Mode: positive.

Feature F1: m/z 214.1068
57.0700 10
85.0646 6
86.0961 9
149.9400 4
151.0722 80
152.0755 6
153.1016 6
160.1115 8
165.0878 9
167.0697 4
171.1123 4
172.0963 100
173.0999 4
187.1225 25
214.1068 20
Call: Ion C10H16NO4+, likely [M+H]+ of C10H15NO4; structure open. Retention time: 3.1 min.

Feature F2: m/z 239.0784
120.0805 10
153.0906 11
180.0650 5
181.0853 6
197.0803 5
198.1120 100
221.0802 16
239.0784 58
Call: Ion formula probably C12H12N2NaO2+. Another ion of the same compound would help confirm this. Some main peaks are unassigned, so the spectrum may be mixed. Retention time: 3.1 min.

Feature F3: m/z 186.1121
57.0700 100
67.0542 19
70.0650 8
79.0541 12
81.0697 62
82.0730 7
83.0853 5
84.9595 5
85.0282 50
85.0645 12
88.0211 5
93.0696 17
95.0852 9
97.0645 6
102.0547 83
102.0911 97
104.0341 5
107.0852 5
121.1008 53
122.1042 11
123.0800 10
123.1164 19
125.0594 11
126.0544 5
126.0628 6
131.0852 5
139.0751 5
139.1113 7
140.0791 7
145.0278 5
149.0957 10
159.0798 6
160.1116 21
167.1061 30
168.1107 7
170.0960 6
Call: Ion C9H16NO3+, likely [M+H]+ of C9H15NO3; structure open. (p = 0.82). Retention time: 3.1 min.
Assigned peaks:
- m/z 57.0700 C4H9+ loss of C5H7NO3
- m/z 67.0542 C5H7+ loss of C4H9NO3
- m/z 70.0650 C4H8N+ loss of C5H8O3
- m/z 79.0541 C6H7+ loss of C3H9NO3
- m/z 81.0697 C6H9+ loss of C3H7NO3
- m/z 83.0853 C6H11+ loss of C3H5NO3
- m/z 85.0282 C4H5O2+ loss of C5H11NO
- m/z 85.0645 C5H9O+ loss of C4H7NO2
- m/z 93.0696 C7H9+ loss of C2H7NO3
- m/z 95.0852 C7H11+ loss of C2H5NO3
- m/z 97.0645 C6H9O+ loss of C3H7NO2
- m/z 102.0547 C4H8NO2+ loss of C5H8O
- m/z 102.0911 C5H12NO+ loss of C4H4O2
- m/z 104.0341 C3H6NO3+ loss of C6H10
- m/z 107.0852 C8H11+ loss of CH5NO3
- m/z 123.0800 C8H11O+ loss of CH5NO2
- m/z 125.0594 C7H9O2+ loss of C2H7NO
- m/z 126.0544 C6H8NO2+ loss of C3H8O
- m/z 139.0751 C8H11O2+ loss of CH5NO
Possible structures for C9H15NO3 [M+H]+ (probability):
- CC(=O)CC(=O)NC(=O)CC(C)C (in silico), p=0.07
- 2-methyl-N-(3-oxobutanoyl)butanamide, CCC(C)C(=O)NC(=O)CC(C)=O, p=0.06
- N-(3-oxobutanoyl)pentanamide, CCCCC(=O)NC(=O)CC(C)=O, p=0.04
- not listed, p=0.83

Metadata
Source: Alternaria
MS platform: Q Exactive
Method: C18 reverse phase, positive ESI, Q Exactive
Material: fungal culture extract
Time: 3 weeks
Extract: ethyl acetate
Project: Chemical and Genetic Fungal Diversity
